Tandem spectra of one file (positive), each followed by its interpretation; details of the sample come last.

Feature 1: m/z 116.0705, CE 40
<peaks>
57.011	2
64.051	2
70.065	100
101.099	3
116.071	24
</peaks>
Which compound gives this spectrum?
Likely formula C5H9NO2 ([M+H]+, ion C5H10NO2+). tR 650 s.
Peak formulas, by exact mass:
70.065 = C4H8N+ (loss of CH2O2)
116.071 = C5H10NO2+ (precursor)
Chance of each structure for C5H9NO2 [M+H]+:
Proline, O=C(O)C1CCCN1 0.36
Allylglycine, C=CCC(N)C(=O)O 0.04
other 0.60

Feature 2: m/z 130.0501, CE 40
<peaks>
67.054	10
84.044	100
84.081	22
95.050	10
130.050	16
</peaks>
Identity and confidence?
Likely formula C5H7NO3 ([M+H]+, ion C5H8NO3+). tR 661 s.
Peak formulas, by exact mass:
84.044 = C4H6NO+ (loss of CH2O2)
130.050 = C5H8NO3+ (precursor)
Chance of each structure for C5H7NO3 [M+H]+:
Pyroglutamic acid, O=C1CCC(C(=O)O)N1 0.13
other 0.87

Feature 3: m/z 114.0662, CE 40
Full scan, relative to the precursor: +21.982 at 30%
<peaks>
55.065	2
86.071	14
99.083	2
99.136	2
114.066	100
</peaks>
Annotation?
Likely formula C4H7N3O ([M+H]+, ion C4H8N3O+). tR 665 s.
Peak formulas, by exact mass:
86.071 = C3H8N3+ (loss of CO)
114.066 = C4H8N3O+ (precursor)
Chance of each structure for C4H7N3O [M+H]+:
Creatinine, CN1CC(=O)NC1=N 0.30
other 0.70

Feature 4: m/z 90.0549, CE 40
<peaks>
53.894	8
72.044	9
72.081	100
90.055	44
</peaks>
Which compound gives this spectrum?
Best ion formula, uncertain: C3H8NO2+. Some main peaks are unassigned, so the spectrum may be mixed. tR 660 s.

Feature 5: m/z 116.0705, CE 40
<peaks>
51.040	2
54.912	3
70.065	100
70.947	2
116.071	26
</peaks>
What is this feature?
Likely formula C5H9NO2 ([M+H]+, ion C5H10NO2+). tR 674 s.
Peak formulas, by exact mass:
70.065 = C4H8N+ (loss of CH2O2)
116.071 = C5H10NO2+ (precursor)
Chance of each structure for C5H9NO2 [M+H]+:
Proline, O=C(O)C1CCCN1 0.36
other 0.64

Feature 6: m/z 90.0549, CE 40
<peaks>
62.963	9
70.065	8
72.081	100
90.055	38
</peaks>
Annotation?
Best ion formula, uncertain: C3H8NO2+. Some main peaks are unassigned, so the spectrum may be mixed. tR 671 s.

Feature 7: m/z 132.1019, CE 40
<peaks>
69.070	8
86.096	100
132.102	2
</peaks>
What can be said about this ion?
[M+H]+ of C6H13NO2; a weak lead is Isoleucine, CCC(C)C(N)C(=O)O or something close to it. tR 661 s.
Peak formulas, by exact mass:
69.070 = C5H9+ (loss of CH5NO2)
86.096 = C5H12N+ (loss of CH2O2)
132.102 = C6H14NO2+ (precursor)
Chance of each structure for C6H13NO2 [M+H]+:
Isoleucine, CCC(C)C(N)C(=O)O 0.26
Leucine, CC(C)CC(N)C(=O)O 0.09
Norleucine, CCCCC(N)C(=O)O 0.03
other 0.62

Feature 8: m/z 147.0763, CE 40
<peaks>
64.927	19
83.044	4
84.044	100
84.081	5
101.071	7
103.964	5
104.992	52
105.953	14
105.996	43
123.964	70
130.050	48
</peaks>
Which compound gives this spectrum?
Tentatively Glutamine, NC(=O)CCC(N)C(=O)O (C5H10N2O3, [M+H]+). Some main peaks are unassigned, so the spectrum may be mixed. The spectrum may be mixed. tR 683 s.

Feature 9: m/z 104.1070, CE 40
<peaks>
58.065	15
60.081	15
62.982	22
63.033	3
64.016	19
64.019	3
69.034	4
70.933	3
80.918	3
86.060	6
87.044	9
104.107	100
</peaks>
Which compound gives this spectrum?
The ion is C5H14NO+. tR 668 s.

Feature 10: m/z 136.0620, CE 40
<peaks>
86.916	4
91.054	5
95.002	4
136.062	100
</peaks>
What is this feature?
Best ion formula, uncertain: C5H6N5+. tR 679 s.

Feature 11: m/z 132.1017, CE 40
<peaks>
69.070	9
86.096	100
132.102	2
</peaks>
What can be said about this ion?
[M+H]+ of C6H13NO2; a weak lead is Isoleucine, CCC(C)C(N)C(=O)O or something close to it. tR 648 s.
Peak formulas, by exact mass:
69.070 = C5H9+ (loss of CH5NO2)
86.096 = C5H12N+ (loss of CH2O2)
132.102 = C6H14NO2+ (precursor)
Chance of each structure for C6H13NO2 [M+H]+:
Isoleucine, CCC(C)C(N)C(=O)O 0.26
Leucine, CC(C)CC(N)C(=O)O 0.09
Norleucine, CCCCC(N)C(=O)O 0.03
other 0.62

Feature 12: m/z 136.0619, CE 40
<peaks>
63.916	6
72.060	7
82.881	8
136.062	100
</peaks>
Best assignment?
Best ion formula, uncertain: C5H6N5+. tR 663 s.

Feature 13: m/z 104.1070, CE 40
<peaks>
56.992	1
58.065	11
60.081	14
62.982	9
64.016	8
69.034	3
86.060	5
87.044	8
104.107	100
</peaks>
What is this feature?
[M]+ of C5H14NO; a weak lead is Choline, C[N+](C)(C)CCO or something close to it. tR 656 s.

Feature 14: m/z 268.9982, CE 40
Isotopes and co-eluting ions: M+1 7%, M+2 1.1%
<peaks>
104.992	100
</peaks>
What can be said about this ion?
Probably not a sample metabolite as such: salt cluster ion, C6H9O6Na4+. A better scan would help confirm this. tR 665 s.

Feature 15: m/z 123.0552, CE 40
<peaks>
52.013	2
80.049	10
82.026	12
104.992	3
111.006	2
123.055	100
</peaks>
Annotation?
Best ion formula, uncertain: C6H7N2O+. The spectrum may be mixed. tR 645 s.

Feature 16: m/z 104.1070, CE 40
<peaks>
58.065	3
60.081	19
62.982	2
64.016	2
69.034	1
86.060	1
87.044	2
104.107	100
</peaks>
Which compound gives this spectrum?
[M]+ of C5H14NO; a weak lead is Choline, C[N+](C)(C)CCO or something close to it. Likely class: Organonitrogen compounds. tR 645 s.
Peak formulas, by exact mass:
58.065 = C3H8N+ (loss of C2H6O)
60.081 = C3H10N+ (loss of C2H4O)
104.107 = C5H14NO+ (precursor)
Chance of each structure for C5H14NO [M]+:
Choline, C[N+](C)(C)CCO 0.46
other 0.54

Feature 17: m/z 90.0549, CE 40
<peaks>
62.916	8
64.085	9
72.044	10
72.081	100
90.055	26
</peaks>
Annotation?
Best ion formula, uncertain: C3H8NO2+. Some main peaks are unassigned, so the spectrum may be mixed. tR 648 s.

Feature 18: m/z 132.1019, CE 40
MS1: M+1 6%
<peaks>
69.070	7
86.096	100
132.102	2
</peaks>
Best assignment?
[M+H]+ of C6H13NO2; a weak lead is Isoleucine, CCC(C)C(N)C(=O)O or something close to it. Likely class: Carboxylic acids and derivatives. tR 684 s.
Peak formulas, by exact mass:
69.070 = C5H9+ (loss of CH5NO2)
86.096 = C5H12N+ (loss of CH2O2)
132.102 = C6H14NO2+ (precursor)
Chance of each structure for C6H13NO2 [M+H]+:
Isoleucine, CCC(C)C(N)C(=O)O 0.26
Leucine, CC(C)CC(N)C(=O)O 0.09
Norleucine, CCCCC(N)C(=O)O 0.03
other 0.62

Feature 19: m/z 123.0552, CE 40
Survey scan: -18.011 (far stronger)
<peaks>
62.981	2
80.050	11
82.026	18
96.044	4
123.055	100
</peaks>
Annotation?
The ion is C6H7N2O+. tR 658 s.

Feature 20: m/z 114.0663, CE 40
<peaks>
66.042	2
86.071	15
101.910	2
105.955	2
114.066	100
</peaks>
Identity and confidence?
Likely formula C4H7N3O ([M+H]+, ion C4H8N3O+). tR 676 s.
Peak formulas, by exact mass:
86.071 = C3H8N3+ (loss of CO)
114.066 = C4H8N3O+ (precursor)
Chance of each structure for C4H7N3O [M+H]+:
Creatinine, CN1CC(=O)NC1=N 0.17
other 0.83

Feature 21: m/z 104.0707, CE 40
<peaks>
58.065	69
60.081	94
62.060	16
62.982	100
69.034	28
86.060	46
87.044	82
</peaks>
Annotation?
Likely formula C4H9NO2 ([M+H]+, ion C4H10NO2+). A better scan would help confirm this. tR 666 s.
Peak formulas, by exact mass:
58.065 = C3H8N+ (loss of CH2O2)
60.081 = C3H10N+ (loss of CO2)
62.060 = C2H8NO+ (loss of C2H2O)
69.034 = C4H5O+ (loss of H2O + NH3)
86.060 = C4H8NO+ (loss of H2O)
87.044 = C4H7O2+ (loss of NH3)
Chance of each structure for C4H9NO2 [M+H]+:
gamma-Aminobutyric acid, NCCCC(=O)O 0.35
2-aminobutyric acid, CCC(N)C(=O)O 0.03
other 0.62

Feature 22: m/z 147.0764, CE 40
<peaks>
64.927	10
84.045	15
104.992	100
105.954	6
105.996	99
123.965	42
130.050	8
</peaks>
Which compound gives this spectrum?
The ion is C5H11N2O3+. Some main peaks are unassigned, so the spectrum may be mixed. tR 666 s.

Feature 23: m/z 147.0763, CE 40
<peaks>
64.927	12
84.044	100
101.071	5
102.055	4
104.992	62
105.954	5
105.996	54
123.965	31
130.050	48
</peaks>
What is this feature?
Tentatively Glutamine, NC(=O)CCC(N)C(=O)O (C5H10N2O3, [M+H]+). Some main peaks are unassigned, so the spectrum may be mixed. The spectrum may be mixed. tR 643 s.

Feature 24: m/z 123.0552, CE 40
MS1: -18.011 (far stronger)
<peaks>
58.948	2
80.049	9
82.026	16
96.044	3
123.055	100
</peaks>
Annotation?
The ion is C6H7N2O+. tR 669 s.

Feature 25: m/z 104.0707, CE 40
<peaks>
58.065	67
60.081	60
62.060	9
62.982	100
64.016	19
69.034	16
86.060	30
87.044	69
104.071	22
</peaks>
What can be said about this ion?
Likely formula C4H9NO2 ([M+H]+, ion C4H10NO2+). A better scan would help confirm this. The spectrum may be mixed. tR 678 s.
Peak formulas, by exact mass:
58.065 = C3H8N+ (loss of CH2O2)
60.081 = C3H10N+ (loss of CO2)
62.060 = C2H8NO+ (loss of C2H2O)
69.034 = C4H5O+ (loss of H2O + NH3)
86.060 = C4H8NO+ (loss of H2O)
87.044 = C4H7O2+ (loss of NH3)
104.071 = C4H10NO2+ (precursor)
Chance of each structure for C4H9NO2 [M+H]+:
gamma-Aminobutyric acid, NCCCC(=O)O 0.35
2-aminobutyric acid, CCC(N)C(=O)O 0.03
other 0.62

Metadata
Species: Mus musculus
Mass spectrometer: Thermo Q Exactive Plus Orbitrap
Sample metadata: material: bone marrow-derived macrophages; genotype: ApoE knockout; treatment: untreated; chromatography: HILIC; XBridge Amide (100 x 4.6mm, 3.5um)
Title: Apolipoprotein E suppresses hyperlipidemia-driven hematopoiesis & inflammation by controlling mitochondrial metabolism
